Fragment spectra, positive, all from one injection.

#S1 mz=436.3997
  85.1050:122
  89.0593:124
  96.0899:79
  98.9826:239
  109.1012:104 [C8H13+]
  121.1002:192 [C9H13+]
  133.0840:160
  151.0749:451
  152.0739:149
  170.0993:101
  177.1097:110
  195.1221:329 [C8H19O5+]
  206.1240:77
  229.1550:86
  419.3743:999 [C24H51O5+ (loss of NH3)]
  420.3720:115
  421.3419:110
  436.4006:79 [C24H54NO5+ (precursor)]
Interpretation: C24H54NO5+; most likely C24H50O5 as [M+NH4]+. No structure assigned. Retention time: 478 s.
Possible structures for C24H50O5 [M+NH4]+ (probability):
- 2-[2-[2-(2-hexadecoxyethoxy)ethoxy]ethoxy]ethanol, CCCCCCCCCCCCCCCCOCCOCCOCCOCCO, p=43%
- 1-[2-[2-[2-(2-octoxyethoxy)ethoxy]ethoxy]ethoxy]octane, CCCCCCCCOCCOCCOCCOCCOCCCCCCCC, p=8%
- none of these, p=49%

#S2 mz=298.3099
  79.0567:10
  97.0985:11
  102.0905:12
  113.0958:9
  117.1118:7
  123.1162:15 [C9H15+ (loss of C10H25NO)]
  135.1149:7
  158.1503:12
  183.2138:9
  238.2494:26
  256.2633:359 [C16H34NO+ (loss of C3H6)]
  257.2666:112
  258.2681:26
  279.2345:12
  280.2232:10
  280.2603:8
  281.1548:13
  298.3099:999 [C19H40NO+ (precursor)]
Interpretation: C19H40NO+; most likely C19H39NO as [M+H]+. No structure assigned. A better scan would help confirm this. Retention time: 474 s.
Possible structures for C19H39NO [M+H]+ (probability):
- Hexadecanoic acid propylamide, CCCCCCCCCCCCCCCC(=O)NCCC, p=16%
- Palmitoylisopropylamide, CCCCCCCCCCCCCCCC(=O)NC(C)C, p=5%
- none of these, p=79%

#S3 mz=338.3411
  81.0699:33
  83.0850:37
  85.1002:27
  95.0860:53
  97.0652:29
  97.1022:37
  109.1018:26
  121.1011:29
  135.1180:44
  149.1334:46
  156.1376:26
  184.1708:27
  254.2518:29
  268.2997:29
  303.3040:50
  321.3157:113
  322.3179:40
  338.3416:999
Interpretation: C22H44NO+; most likely C22H43NO as [M+H]+. No structure assigned. Retention time: 500 s.

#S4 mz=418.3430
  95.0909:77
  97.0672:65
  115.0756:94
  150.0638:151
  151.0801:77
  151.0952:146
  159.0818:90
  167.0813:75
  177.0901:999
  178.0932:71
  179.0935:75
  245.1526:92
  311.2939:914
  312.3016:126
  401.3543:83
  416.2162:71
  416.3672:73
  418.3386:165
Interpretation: Low-mass fragments fit 167.0813 C8H11N2O2+, 115.0756 C6H11O2+. Tentative formulas, best first: C25H44N3O2+ (52% of fragment height). Retention time: 494 s.

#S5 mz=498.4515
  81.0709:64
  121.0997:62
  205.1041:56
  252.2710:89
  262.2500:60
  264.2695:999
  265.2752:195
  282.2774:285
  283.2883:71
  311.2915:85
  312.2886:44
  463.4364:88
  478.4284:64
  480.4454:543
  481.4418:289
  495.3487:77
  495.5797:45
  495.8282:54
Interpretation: Composition C30H60NO4+; not identified further. Retention time: 475 s.

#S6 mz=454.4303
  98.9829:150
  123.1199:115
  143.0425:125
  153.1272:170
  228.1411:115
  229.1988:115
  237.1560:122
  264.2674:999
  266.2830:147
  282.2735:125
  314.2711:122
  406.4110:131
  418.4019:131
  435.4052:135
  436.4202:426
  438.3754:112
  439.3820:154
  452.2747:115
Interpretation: Mass differences fit H2O to 436.4202. Low-mass fragments fit 153.1272 C10H17O+. Retention time: 498 s.

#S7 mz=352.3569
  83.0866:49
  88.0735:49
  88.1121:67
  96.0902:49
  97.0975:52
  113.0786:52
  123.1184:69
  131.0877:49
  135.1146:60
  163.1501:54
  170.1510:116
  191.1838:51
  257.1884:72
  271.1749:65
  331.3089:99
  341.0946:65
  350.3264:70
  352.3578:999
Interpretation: Best ion formula, uncertain: C23H46NO+. Another ion of the same compound would help confirm this. Retention time: 495 s.

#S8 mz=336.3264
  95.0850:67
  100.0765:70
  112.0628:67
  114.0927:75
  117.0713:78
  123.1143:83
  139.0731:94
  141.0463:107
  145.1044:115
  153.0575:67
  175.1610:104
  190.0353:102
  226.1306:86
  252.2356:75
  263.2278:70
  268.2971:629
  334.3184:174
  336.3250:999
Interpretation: Best ion formula, uncertain: C22H42NO+. A better scan would help confirm this. Retention time: 474 s.

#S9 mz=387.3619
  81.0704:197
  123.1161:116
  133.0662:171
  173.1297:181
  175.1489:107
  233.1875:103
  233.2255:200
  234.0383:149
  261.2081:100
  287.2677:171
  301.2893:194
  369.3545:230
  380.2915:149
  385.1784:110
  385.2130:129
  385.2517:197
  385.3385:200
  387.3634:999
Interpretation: Best ion formula, uncertain: C27H47O+. Retention time: 496 s.

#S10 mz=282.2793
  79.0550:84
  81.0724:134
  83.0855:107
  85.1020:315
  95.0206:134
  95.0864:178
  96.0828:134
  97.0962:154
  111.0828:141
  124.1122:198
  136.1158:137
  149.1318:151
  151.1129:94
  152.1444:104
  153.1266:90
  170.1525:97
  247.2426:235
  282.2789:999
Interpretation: Best ion formula, uncertain: C18H36NO+. Retention time: 480 s.

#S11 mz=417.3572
  99.1180:40
  121.0652:68 [C8H9O+]
  133.0914:52
  150.0662:60
  174.0742:38
  175.0755:71
  177.0914:232
  178.0999:78
  215.1852:53
  295.2949:45
  311.2462:44
  311.2951:999 [C20H39O2+ (loss of C4H10O3)]
  312.2984:242
  315.2648:38
  397.3486:75
  398.3468:43
  401.3319:38
  415.3573:73
Interpretation: C24H49O5+; most likely C24H48O5 as [M+H]+. No structure assigned. Retention time: 492 s.
Possible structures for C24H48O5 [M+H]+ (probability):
- 2-[2-(2-hydroxyethoxy)ethoxy]ethyl 16-methylheptadecanoate, CC(C)CCCCCCCCCCCCCCC(=O)OCCOCCOCCO, p=21%
- 2-[2-(2-hydroxyethoxy)ethoxy]ethyl octadecanoate, CCCCCCCCCCCCCCCCCC(=O)OCCOCCOCCO, p=19%
- 2-[2-(2-hydroxyethoxy)ethoxy]ethyl 2-octyldecanoate, CCCCCCCCC(CCCCCCCC)C(=O)OCCOCCOCCO, p=7%
- none of these, p=53%

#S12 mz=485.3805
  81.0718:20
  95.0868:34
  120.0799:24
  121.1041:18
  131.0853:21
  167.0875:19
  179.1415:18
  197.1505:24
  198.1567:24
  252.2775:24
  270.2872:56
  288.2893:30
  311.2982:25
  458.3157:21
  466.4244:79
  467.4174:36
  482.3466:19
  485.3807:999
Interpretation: Low-mass fragments fit 131.0853 C10H11+, 120.0799 C8H10N+. Retention time: 477 s.

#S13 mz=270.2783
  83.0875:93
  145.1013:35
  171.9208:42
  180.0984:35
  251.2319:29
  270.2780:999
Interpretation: Composition C17H36NO+; not identified further. A better scan would help confirm this. Retention time: 483 s.

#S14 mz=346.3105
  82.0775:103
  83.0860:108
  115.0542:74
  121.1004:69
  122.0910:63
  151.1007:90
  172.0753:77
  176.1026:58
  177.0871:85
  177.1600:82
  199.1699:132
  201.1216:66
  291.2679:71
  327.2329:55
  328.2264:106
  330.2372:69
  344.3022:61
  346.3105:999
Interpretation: Best ion formula, uncertain: C23H40NO+. A better scan would help confirm this. Retention time: 486 s.

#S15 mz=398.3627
  86.0963:662 [C5H12N+]
  87.1009:34
  95.0827:23
  97.1029:31
  100.1175:16
  109.0997:36
  132.1018:999 [C6H14NO2+]
  133.1059:53
  201.1657:22
  209.1886:19
  267.2796:19
  323.2722:31
  341.2781:25
  352.3606:52
  353.3618:26
  380.3560:63
  382.3580:15
  398.3606:398 [C24H48NO3+ (precursor)]
Interpretation: C24H48NO3+; most likely C24H47NO3 as [M+H]+. No structure assigned. A better scan would help confirm this. Retention time: 483 s.
Possible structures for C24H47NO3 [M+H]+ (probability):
- 4-methyl-2-(octadecanoylamino)pentanoic acid, CCCCCCCCCCCCCCCCCC(=O)NC(CC(C)C)C(=O)O, p=28%
- 2-(octadecanoylamino)hexanoic acid, CCCCCCCCCCCCCCCCCC(=O)NC(CCCC)C(=O)O, p=16%
- none of these, p=56%

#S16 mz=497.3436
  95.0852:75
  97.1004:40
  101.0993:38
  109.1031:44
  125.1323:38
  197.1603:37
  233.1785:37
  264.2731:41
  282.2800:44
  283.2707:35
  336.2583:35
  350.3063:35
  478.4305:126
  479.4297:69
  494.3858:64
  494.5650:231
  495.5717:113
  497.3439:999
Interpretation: Best ion formula, uncertain: C26H50NaO7+. Another ion of the same compound would help confirm this. Retention time: 482 s.

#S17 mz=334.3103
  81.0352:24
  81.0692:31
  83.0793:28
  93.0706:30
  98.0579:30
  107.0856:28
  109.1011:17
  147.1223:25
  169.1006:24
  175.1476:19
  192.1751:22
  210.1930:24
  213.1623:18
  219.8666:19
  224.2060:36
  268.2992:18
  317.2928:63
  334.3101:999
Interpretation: Best ion formula, uncertain: C22H40NO+. Retention time: 495 s.

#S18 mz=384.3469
  97.0997:44
  118.0864:999 [C5H12NO2+]
  119.0836:84
  121.0561:32
  135.1154:26
  161.1320:31
  191.1821:29
  207.2067:28
  267.2742:32
  294.1541:26
  304.2696:28
  338.3352:70
  347.0751:29
  354.2156:40
  367.3246:42
  382.3291:28
  382.3579:36
  384.3452:208 [C23H46NO3+ (precursor)]
Interpretation: Tentatively N-Stearoyl valine, CCCCCCCCCCCCCCCCCC(=O)NC(C(=O)O)C(C)C or a related isomer (C23H45NO3, [M+H]+). Retention time: 473 s.

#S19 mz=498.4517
  81.0702:36 [C6H9+]
  95.0854:59 [C7H11+]
  119.0853:47 [C9H11+]
  135.1153:37
  137.1318:61 [C10H17+]
  161.1330:131 [C12H17+]
  179.1425:71 [C12H19O+]
  197.1529:248 [C12H21O2+]
  214.1788:36
  266.2827:63 [C18H36N+]
  284.2942:342 [C18H38NO+]
  285.2977:46
  302.3049:256 [C18H40NO2+ (loss of C12H20O2)]
  303.3090:53
  462.4312:48 [C30H56NO2+ (loss of 2 H2O)]
  480.4415:820 [C30H58NO3+ (loss of H2O)]
  481.4441:299
  498.4520:999 [C30H60NO4+ (precursor)]
Interpretation: Best ion formula, uncertain: C30H60NO4+. Retention time: 499 s.

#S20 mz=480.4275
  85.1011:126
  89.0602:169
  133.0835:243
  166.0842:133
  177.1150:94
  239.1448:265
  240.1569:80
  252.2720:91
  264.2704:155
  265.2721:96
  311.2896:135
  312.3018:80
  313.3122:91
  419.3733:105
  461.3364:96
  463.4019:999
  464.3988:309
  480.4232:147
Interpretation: Mass differences fit NH3 to 463.4019. Low-mass fragments fit 89.0602 C4H9O2+, 85.1011 C6H13+. Retention time: 477 s.

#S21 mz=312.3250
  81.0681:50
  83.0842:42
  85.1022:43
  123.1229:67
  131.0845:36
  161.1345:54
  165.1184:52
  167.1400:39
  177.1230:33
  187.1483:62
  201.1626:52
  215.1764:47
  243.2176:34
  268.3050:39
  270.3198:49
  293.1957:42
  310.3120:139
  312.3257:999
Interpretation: Composition C20H42NO+; not identified further. A better scan would help confirm this. Retention time: 495 s.

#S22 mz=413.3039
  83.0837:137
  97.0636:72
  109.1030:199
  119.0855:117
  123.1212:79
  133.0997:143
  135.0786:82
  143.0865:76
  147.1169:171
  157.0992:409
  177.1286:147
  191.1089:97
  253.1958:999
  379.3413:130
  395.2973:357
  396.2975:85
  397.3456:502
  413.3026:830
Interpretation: Composition C27H41O3+; not identified further. Retention time: 485 s.

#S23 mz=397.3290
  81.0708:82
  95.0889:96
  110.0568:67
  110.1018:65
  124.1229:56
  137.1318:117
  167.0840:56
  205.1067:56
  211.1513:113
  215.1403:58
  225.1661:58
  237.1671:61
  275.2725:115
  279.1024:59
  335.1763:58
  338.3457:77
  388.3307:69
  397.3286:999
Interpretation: Composition C22H46NaO4+; not identified further. Another ion of the same compound would help confirm this. Retention time: 480 s.

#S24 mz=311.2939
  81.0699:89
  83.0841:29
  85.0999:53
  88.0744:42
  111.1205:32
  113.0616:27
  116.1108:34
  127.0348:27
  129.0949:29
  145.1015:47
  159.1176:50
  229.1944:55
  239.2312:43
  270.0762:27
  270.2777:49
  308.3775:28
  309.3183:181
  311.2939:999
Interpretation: Best ion formula, uncertain: C20H39O2+. Retention time: 488 s.

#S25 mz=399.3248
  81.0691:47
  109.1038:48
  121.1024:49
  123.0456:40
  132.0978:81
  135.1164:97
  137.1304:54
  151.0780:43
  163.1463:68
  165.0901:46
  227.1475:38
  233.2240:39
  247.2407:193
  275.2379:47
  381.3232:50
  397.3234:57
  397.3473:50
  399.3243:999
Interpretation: Composition C27H43O2+; not identified further. Retention time: 489 s.

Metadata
Species: Homo sapiens
Instrument: maXis impact HD
Material: stool (fecal swab)
Method: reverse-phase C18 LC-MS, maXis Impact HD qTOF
Extract: 90% ethanol-water
Dataset: American Gut Phase 1 - Metabolomics
